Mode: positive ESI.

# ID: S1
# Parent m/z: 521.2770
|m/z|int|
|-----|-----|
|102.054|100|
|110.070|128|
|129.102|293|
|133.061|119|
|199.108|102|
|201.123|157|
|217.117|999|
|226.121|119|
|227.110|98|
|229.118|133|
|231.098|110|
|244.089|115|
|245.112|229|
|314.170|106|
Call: Fragments with one fitting formula: 129.102 C6H13N2O+, 102.054 C4H8NO2+. Eluted at 2.9 min.

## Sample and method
Species: Staphylococcus aureus
Instrument: impact
Study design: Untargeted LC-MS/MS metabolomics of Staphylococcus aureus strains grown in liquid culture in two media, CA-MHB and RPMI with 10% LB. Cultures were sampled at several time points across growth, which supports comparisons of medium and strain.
Sample metadata: strain: D592; time: 4.00 h; method: positive polarity, MS2; medium: RPMI + 10% LB
Dataset: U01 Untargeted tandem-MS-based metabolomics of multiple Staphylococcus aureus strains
